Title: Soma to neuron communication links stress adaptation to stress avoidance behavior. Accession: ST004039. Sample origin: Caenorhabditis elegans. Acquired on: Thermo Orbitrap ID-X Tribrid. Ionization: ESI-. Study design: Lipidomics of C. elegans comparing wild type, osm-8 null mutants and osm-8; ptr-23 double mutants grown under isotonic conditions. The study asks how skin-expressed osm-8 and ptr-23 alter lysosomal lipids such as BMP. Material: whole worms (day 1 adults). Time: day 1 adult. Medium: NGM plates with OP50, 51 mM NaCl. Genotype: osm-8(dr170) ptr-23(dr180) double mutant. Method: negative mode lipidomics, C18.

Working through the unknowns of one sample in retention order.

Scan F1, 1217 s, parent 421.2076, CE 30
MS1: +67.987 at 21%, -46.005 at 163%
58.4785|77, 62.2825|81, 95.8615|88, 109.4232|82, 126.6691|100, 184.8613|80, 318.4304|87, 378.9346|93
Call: Tentative composition C19H33O10-. This ion alone may not settle the call. Some main peaks are unassigned, so the spectrum may be mixed.

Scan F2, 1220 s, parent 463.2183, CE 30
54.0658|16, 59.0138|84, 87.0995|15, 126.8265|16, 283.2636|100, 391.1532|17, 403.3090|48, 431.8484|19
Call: Tentative composition C21H35O11-. This ion alone may not settle the call. The spectrum may be mixed.
Peak assignments: m/z 59.0138 C2H3O2-

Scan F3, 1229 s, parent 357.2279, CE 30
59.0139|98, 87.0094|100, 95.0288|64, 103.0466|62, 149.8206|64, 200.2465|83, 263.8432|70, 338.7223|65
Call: Tentative composition C19H33O6-. Some main peaks are unassigned, so the spectrum may be mixed. The spectrum may be mixed.

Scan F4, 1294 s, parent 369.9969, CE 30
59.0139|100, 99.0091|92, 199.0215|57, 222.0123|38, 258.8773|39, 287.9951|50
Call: Tentative composition C13H6F6NO3S-. A better scan would help confirm this. The spectrum may be mixed.
Chance of each structure for C13H7F6NO3S [M-H]-: Batabulin, COc1ccc(NS(=O)(=O)c2c(F)c(F)c(F)c(F)c2F)cc1F (0.21); other (0.79)
Peak assignments: m/z 59.0139 C2H3O2-; m/z 199.0215 C9H5F2O3- (loss of C4HF4NS); m/z 287.9951 C11H5F3NO3S- (loss of C2HF3)

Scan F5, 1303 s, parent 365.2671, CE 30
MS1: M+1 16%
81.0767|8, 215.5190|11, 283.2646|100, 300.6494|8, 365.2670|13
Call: Tentative composition C20H38NaO4-. This ion alone may not settle the call.
Peak assignments: m/z 283.2646 C18H35O2- (loss of C2H3NaO2); m/z 365.2670 precursor

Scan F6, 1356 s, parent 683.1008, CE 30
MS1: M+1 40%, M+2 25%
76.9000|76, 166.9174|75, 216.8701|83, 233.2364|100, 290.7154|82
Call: Likely inorganic or metal-containing ion.

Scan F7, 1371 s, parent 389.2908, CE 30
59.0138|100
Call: Tentative composition C21H41O6-. The spectrum may be mixed.
Peak assignments: m/z 59.0138 C2H3O2-

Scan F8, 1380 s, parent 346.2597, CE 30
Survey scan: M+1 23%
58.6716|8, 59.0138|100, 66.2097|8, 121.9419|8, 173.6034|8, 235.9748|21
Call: Composition C18H36NO5-; not identified further.
Peak assignments: m/z 59.0138 C2H3O2-

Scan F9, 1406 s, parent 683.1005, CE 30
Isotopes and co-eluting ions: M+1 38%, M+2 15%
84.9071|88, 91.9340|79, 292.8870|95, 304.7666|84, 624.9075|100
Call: Likely inorganic or metal-containing ion.

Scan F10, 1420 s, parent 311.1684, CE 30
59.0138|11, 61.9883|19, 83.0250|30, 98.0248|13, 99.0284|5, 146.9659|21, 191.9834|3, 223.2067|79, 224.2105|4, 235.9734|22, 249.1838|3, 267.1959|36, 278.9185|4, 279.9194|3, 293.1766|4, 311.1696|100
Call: Unknown. The spectrum may be mixed.

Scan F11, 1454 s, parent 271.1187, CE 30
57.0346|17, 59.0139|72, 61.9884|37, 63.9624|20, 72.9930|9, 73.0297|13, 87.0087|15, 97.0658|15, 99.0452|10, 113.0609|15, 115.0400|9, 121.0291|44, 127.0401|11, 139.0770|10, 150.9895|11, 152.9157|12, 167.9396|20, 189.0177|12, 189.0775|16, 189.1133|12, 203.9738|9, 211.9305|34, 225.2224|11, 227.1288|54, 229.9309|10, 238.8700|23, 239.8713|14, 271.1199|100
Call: Tentative composition C13H19O6-. The call may need more than this one scan. The spectrum may be mixed.
Peak assignments: m/z 57.0346 C3H5O-; m/z 59.0139 C2H3O2-; m/z 72.9930 C2HO3- (loss of C11H18O3); m/z 73.0297 C3H5O2- (loss of C10H14O4); m/z 87.0087 C3H3O3- (loss of C10H16O3); m/z 97.0658 C6H9O- (loss of C7H10O5); m/z 99.0452 C5H7O2- (loss of C8H12O4); m/z 113.0609 C6H9O2- (loss of C7H10O4); m/z 115.0400 C5H7O3- (loss of C8H12O3); m/z 121.0291 C7H5O2- (loss of C6H14O4); m/z 127.0401 C6H7O3- (loss of C7H12O3); m/z 139.0770 C8H11O2- (loss of C5H8O4); m/z 189.0775 C8H13O5- (loss of C5H6O); m/z 189.1133 C9H17O4- (loss of C4H2O2); m/z 227.1288 C12H19O4- (loss of CO2); m/z 271.1199 precursor

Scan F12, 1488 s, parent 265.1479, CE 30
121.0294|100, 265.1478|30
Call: Formula candidates: C12H25O4S-, score 0.54. Top candidate: [M-H]- of C12H26O4S. The spectrum may be mixed.

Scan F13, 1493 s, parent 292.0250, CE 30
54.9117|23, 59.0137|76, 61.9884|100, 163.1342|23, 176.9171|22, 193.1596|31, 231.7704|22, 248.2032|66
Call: No annotation. The spectrum may be mixed.

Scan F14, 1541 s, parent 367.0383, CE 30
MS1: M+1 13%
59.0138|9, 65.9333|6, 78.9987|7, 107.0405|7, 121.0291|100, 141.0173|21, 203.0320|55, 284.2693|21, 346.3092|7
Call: No confident match or formula.

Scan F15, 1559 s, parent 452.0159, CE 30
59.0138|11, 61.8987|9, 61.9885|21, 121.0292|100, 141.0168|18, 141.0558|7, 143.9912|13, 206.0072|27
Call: Not annotated. The spectrum may be mixed.

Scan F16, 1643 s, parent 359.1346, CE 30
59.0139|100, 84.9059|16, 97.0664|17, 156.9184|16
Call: Tentative composition C16H23O9-. The spectrum may be mixed.
Peak assignments: m/z 59.0139 C2H3O2-; m/z 97.0664 C6H9O-

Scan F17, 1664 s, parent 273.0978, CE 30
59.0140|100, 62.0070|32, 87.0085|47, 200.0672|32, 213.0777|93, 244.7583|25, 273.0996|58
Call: Mass differences fit C2H4O2 to 213.0777. The spectrum may be mixed.

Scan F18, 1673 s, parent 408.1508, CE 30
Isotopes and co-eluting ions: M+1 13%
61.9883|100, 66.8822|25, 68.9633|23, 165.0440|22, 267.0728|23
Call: Formula candidates: C16H26NO11-, score 0.69.

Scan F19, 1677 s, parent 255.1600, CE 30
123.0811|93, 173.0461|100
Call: Tentative composition C14H23O4-. This ion alone may not settle the call. The spectrum may be mixed.
